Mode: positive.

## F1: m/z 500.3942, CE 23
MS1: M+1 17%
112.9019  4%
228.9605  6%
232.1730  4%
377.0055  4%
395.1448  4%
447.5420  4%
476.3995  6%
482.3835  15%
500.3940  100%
Ion formula probably C28H54NO6+. RT = 1614 s

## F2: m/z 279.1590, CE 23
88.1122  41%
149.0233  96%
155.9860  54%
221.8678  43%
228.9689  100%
Ion formula probably C16H23O4+. The spectrum may be mixed. RT = 1619 s

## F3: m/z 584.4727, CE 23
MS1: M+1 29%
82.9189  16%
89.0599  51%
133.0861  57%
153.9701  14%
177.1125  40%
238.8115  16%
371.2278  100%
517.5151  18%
[M+NH4]+ of C30H62O9; a weak lead is CCCCCCCCCCCCCCOCCOCCOCCOCCOCCOCCOCCOCCO or something close to it. Confidence 0.52. RT = 1609 s.
Chance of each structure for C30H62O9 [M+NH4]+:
  CCCCCCCCCCCCCCOCCOCCOCCOCCOCCOCCOCCOCCO: 0.41
  not listed: 0.59
Fragment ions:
  m/z 371.2278 C16H35O9+
  m/z 177.1125 C8H17O4+
  m/z 133.0861 C6H13O3+
  m/z 89.0599 C4H9O2+

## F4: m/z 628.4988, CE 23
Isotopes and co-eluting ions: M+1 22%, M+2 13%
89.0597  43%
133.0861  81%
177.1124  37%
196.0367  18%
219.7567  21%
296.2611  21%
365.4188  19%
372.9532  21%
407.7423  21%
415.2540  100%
Likely formula C32H66O10 ([M+NH4]+, ion C32H70NO10+). Confidence 0.72. RT = 1611 s.
Chance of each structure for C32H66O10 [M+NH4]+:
  CCCCCCCCCCCCCCOCCOCCOCCOCCOCCOCCOCCOCCOCCO: 0.28
  CCCCCCCCCCCCC(C)OCCOCCOCCOCCOCCOCCOCCOCCOCCO (in silico): 0.07
  not listed: 0.65
Fragment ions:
  m/z 415.2540 C18H39O10+
  m/z 177.1124 C8H17O4+
  m/z 133.0861 C6H13O3+
  m/z 89.0597 C4H9O2+

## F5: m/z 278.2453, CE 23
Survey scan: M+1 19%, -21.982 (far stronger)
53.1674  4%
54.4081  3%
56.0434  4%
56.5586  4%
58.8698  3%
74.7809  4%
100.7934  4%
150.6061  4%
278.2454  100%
Ion formula probably C16H33NNaO+. This ion alone may not settle the call. RT = 1616 s

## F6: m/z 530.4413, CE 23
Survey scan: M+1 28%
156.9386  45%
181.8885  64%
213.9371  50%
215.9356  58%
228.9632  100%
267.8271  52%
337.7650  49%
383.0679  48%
Ion formula probably C30H60NO6+. This scan alone may not settle the call. Much of the strong signal is not assigned to this ion. RT = 1621 s

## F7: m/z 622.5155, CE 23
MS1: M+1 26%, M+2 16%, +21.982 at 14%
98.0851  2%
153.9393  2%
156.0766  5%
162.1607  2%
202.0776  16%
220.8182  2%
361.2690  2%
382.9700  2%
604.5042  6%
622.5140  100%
Likely inorganic or metal-containing ion. This scan alone may not settle the call. Confidence 0.78. RT = 1615 s

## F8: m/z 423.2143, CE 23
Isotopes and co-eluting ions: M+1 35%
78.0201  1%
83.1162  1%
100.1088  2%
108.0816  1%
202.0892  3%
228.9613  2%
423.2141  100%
Ion formula probably C24H32NaO5+. This ion alone may not settle the call. RT = 1620 s

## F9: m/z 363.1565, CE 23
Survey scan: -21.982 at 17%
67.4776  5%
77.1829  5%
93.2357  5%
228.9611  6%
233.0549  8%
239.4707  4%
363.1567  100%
Ion formula probably C21H24NaO4+. This ion alone may not settle the call. RT = 1619 s

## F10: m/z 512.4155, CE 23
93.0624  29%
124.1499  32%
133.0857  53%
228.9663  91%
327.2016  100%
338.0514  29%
[M+NH4]+ of C26H54O8; a weak lead is Dodecylheptaglycol, CCCCCCCCCCCCOCCOCCOCCOCCOCCOCCOCCO or something close to it. The spectrum may be mixed. RT = 1609 s

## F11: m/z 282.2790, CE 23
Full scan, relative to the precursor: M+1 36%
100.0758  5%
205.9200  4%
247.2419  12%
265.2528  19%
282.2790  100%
Likely the lipid FA 18:1 amide (C18H35NO, [M+H]+). Confidence 0.71. RT = 1618 s.
Fragment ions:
  m/z 282.2790 C18H36NO+ (precursor)
  m/z 265.2528 C18H33O+ (loss of NH3)
  m/z 247.2419 C18H31+ (loss of H2O + NH3)
  m/z 100.0758 C5H10NO+

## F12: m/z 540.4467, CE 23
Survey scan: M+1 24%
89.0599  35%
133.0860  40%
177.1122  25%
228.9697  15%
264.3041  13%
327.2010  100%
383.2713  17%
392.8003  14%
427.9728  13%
[M+NH4]+ of C28H58O8; a weak lead is CCCCCCCCCCCCCCOCCOCCOCCOCCOCCOCCOCCO or something close to it. Confidence 0.51. RT = 1612 s.
Chance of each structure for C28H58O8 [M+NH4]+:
  CCCCCCCCCCCCCCOCCOCCOCCOCCOCCOCCOCCO: 0.45
  not listed: 0.55
Fragment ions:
  m/z 327.2010 C14H31O8+

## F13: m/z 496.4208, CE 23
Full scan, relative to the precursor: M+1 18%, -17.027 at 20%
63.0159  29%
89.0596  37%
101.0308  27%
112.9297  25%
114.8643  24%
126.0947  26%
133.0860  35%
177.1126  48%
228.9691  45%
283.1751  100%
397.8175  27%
Likely formula C26H54O7 ([M+NH4]+, ion C26H58NO7+). Confidence 0.74. RT = 1613 s.
Chance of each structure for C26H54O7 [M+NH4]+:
  3,6,9,12,15,18-Hexaoxadotriacontan-1-ol, CCCCCCCCCCCCCCOCCOCCOCCOCCOCCOCCO: 0.46
  not listed: 0.54
Fragment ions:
  m/z 283.1751 C12H27O7+

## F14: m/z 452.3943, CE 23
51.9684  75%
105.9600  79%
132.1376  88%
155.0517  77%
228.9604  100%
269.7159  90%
Ion formula probably C24H54NO6+. This scan alone may not settle the call. Much of the strong signal is not assigned to this ion. RT = 1610 s

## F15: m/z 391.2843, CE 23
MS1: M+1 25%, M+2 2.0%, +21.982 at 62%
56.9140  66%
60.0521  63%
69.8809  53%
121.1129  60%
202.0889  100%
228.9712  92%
Ion formula probably C24H39O4+. This scan alone may not settle the call. Much of the strong signal is not assigned to this ion. RT = 1621 s

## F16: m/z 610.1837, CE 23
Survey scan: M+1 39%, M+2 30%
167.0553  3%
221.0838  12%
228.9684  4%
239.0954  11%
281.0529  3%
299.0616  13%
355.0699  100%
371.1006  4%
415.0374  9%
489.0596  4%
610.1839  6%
Likely siloxane background ion. Confidence 0.95. RT = 1615 s

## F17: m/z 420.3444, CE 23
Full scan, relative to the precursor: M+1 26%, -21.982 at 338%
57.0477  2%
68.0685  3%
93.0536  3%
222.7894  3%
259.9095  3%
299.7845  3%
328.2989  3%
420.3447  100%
The ion is C24H47NNaO3+. This ion alone may not settle the call. RT = 1615 s

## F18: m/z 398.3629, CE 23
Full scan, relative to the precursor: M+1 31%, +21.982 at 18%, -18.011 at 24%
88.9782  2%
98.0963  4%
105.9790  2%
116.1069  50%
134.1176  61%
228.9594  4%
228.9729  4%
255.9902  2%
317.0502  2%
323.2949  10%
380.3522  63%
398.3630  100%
A weak lead: FA 18:1 amide of diisopropanolamine, C24H47NO3, [M+H]+. Confidence 0.62. RT = 1617 s.
Fragment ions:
  m/z 398.3630 C24H48NO3+ (precursor)
  m/z 380.3522 C24H46NO2+ (loss of H2O)
  m/z 323.2949 C21H39O2+ (loss of C3H9NO)
  m/z 134.1176 C6H16NO2+
  m/z 116.1069 C6H14NO+
  m/z 98.0963 C6H12N+

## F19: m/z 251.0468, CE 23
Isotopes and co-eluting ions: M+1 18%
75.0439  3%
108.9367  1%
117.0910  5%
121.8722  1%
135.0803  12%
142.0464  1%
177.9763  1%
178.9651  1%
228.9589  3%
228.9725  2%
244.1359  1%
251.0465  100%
Unknown. RT = 1615 s

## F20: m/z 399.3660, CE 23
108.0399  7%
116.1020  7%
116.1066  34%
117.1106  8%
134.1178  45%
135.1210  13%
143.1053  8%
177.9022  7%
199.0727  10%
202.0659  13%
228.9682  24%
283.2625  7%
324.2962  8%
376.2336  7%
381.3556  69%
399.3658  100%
The ion is C24H48NO3+. What was isolated is the M+1 isotope of that ion. The spectrum may be mixed. RT = 1619 s

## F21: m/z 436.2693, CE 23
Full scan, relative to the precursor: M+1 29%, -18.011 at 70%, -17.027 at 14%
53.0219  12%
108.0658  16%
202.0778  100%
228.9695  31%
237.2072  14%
Ion formula probably C24H38NO6+. Confidence 0.60. RT = 1615 s.
Chance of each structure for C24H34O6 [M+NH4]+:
  COCC(Cc1ccc(OC)c(OC)c1)C(COC)Cc1ccc(OC)c(OC)c1: 0.14
  not listed: 0.86
Fragment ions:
  m/z 202.0778 C16H10+•
  m/z 108.0658 C3H10NO3+

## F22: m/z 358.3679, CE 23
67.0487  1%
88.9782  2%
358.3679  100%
Ion formula probably C22H48NO2+. This scan alone may not settle the call. The spectrum may be mixed. RT = 1609 s

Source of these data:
Organism or sample type: Homo sapiens
Mass spectrometer: Thermo Orbitrap Exploris 240
Study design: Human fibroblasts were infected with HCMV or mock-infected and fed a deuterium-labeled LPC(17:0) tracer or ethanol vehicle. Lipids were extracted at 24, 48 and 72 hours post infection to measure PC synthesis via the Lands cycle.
Strain: HFF-hTERT fibroblasts
Material: cultured fibroblast cells
Treatment: HCMV infection (TB40/E-GFP)
Time: 48 hours post infection
Run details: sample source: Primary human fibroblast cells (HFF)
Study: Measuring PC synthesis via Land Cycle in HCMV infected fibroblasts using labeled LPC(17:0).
